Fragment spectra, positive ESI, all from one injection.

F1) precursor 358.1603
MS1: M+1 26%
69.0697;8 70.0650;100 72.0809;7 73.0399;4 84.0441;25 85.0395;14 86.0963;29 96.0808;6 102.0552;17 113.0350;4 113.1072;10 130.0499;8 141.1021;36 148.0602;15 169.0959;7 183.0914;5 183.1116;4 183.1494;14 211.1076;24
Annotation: Ion formula probably C15H24N3O7+. (p = 0.73). Retention 6.1 min. Energy setting: 50.
Peak assignments: m/z 69.0697 C5H9+; m/z 70.0650 C4H8N+; m/z 72.0809 C4H10N+; m/z 84.0441 C4H6NO+; m/z 85.0395 C3H5N2O+; m/z 86.0963 C5H12N+; m/z 96.0808 C6H10N+; m/z 102.0552 C4H8NO2+; m/z 113.0350 C4H5N2O2+; m/z 113.1072 C6H13N2+; m/z 130.0499 C5H8NO3+; m/z 141.1021 C7H13N2O+; m/z 148.0602 C5H10NO4+; m/z 183.0914 C12H11N2+; m/z 183.1494 C10H19N2O+; m/z 211.1076 C10H15N2O3+

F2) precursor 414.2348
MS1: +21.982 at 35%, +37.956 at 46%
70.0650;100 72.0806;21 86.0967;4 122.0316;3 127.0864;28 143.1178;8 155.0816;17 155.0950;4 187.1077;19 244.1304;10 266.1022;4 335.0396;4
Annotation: [M+H]+ of C18H31N5O6; a weak lead is CC(N)C(=O)NC(C(=O)NCC(=O)N1CCCC1C(=O)NC(C)C(=O)O)C(C)C or something close to it. Likely class: Polypeptides. (p = 0.51). Retention 6.1 min. Energy setting: 50.
Possible structures for C18H31N5O6 [M+H]+ (probability): 39% CC(N)C(=O)NC(C(=O)NCC(=O)N1CCCC1C(=O)NC(C)C(=O)O)C(C)C; 3% CC(NC(=O)C1CCCN1C(=O)CNC(=O)C(C)NC(=O)C(N)C(C)C)C(=O)O (in silico); 58% not listed
Peak assignments: m/z 70.0650 C4H8N+; m/z 72.0806 C4H10N+; m/z 86.0967 C5H12N+; m/z 127.0864 C6H11N2O+; m/z 143.1178 C7H15N2O+; m/z 155.0816 C7H11N2O2+; m/z 187.1077 C8H15N2O3+

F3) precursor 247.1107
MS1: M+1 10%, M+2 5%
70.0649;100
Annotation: C10H19N2O3S+; most likely C10H18N2O3S as [M+H]+. No structure assigned. Likely class: Carboxylic acids and derivatives. (p = 0.88). Retention 6.1 min. Energy setting: 50.
Peak assignments: m/z 70.0649 C4H8N+

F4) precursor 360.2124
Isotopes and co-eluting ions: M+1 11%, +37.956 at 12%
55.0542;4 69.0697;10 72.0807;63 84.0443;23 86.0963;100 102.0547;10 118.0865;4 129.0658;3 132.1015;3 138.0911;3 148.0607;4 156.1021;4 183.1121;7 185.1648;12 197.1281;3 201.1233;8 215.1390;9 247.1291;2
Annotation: [M+H]+ of C16H29N3O6; a weak lead is Glu-Val-Leu, CC(C)CC(NC(=O)C(NC(=O)C(N)CCC(=O)O)C(C)C)C(=O)O or something close to it. Likely class: Polypeptides. (p = 0.52). Retention 6.1 min. Energy setting: 50.
Possible structures for C16H29N3O6 [M+H]+ (probability): 30% Glu-Val-Ile, CCC(C)C(NC(=O)C(NC(=O)C(N)CCC(=O)O)C(C)C)C(=O)O; 10% Glu-Val-Leu, CC(C)CC(NC(=O)C(NC(=O)C(N)CCC(=O)O)C(C)C)C(=O)O; 60% not listed
Peak assignments: m/z 55.0542 C4H7+; m/z 69.0697 C5H9+; m/z 72.0807 C4H10N+; m/z 84.0443 C4H6NO+; m/z 86.0963 C5H12N+; m/z 102.0547 C4H8NO2+; m/z 148.0607 C5H10NO4+; m/z 183.1121 C9H15N2O2+; m/z 185.1648 C10H21N2O+; m/z 201.1233 C9H17N2O3+; m/z 215.1390 C10H19N2O3+

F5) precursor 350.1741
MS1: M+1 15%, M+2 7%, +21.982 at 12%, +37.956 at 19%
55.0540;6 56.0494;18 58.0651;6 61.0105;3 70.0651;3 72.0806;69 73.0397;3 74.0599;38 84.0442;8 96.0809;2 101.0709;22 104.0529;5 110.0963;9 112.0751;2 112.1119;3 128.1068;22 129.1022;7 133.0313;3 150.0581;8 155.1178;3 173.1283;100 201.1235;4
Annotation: [M+H]+ of C14H27N3O5S; a weak lead is Thr-Val-Met, CSCCC(NC(=O)C(NC(=O)C(N)C(C)O)C(C)C)C(=O)O or something close to it. Likely class: Carboxylic acids and derivatives. (p = 0.68). Retention 6.1 min. Energy setting: 50.
Possible structures for C14H27N3O5S [M+H]+ (probability): 68% Thr-Val-Met, CSCCC(NC(=O)C(NC(=O)C(N)C(C)O)C(C)C)C(=O)O; 5% Val-Thr-Met, CSCCC(NC(=O)C(NC(=O)C(N)C(C)C)C(C)O)C(=O)O; 27% not listed
Peak assignments: m/z 55.0540 C4H7+; m/z 56.0494 C3H6N+; m/z 58.0651 C3H8N+; m/z 72.0806 C4H10N+; m/z 74.0599 C3H8NO+; m/z 84.0442 C4H6NO+; m/z 101.0709 C4H9N2O+; m/z 104.0529 C4H10NS+; m/z 110.0963 C7H12N+; m/z 128.1068 C7H14NO+; m/z 129.1022 C6H13N2O+; m/z 150.0581 C5H12NO2S+; m/z 173.1283 C8H17N2O2+; m/z 201.1235 C9H17N2O3+

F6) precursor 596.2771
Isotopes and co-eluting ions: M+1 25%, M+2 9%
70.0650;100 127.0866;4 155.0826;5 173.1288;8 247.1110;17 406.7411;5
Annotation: Low-mass fragments fit 173.1288 C8H17N2O2+, 70.0650 C4H8N+. Possible markers: 70.0650 (proline immonium). Retention 6.1 min. Energy setting: 50.

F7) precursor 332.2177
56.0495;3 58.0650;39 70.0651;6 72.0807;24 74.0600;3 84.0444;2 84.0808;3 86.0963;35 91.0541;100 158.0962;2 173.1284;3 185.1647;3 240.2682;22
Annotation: C15H30N3O5+; most likely C15H29N3O5 as [M+H]+. No structure assigned. A better scan would help confirm this. (p = 0.92) The spectrum may be mixed. Retention 6.1 min. Energy setting: 50.
Possible structures for C15H29N3O5 [M+H]+ (probability): 45% Ile-Thr-Val, CCC(C)C(N)C(=O)NC(C(=O)NC(C(=O)O)C(C)C)C(C)O; 7% Leu-Thr-Val, CC(C)CC(N)C(=O)NC(C(=O)NC(C(=O)O)C(C)C)C(C)O; 48% not listed
Peak assignments: m/z 58.0650 C3H8N+; m/z 70.0651 C4H8N+; m/z 72.0807 C4H10N+; m/z 86.0963 C5H12N+; m/z 91.0541 C7H7+

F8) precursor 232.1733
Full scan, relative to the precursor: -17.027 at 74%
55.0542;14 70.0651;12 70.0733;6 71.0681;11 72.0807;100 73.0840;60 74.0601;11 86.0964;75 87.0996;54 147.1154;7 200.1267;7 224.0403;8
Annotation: [M+H]+ of C11H22N2O3; a weak lead is ValylIsoleucine, CCC(C)C(NC(=O)C(N)C(C)C)C(=O)O or something close to it. Likely class: Carboxylic acids and derivatives. The selected precursor is its M+1 isotope peak. (p = 0.51). Retention 6.1 min. Energy setting: 50.

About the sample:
Source: Escherichia coli
Mass spectrometer: Thermo Orbitrap Exploris 240
Treatment: untreated growth control
Time: 4 h
Strain: clinical isolate
Material: culture supernatant
Title: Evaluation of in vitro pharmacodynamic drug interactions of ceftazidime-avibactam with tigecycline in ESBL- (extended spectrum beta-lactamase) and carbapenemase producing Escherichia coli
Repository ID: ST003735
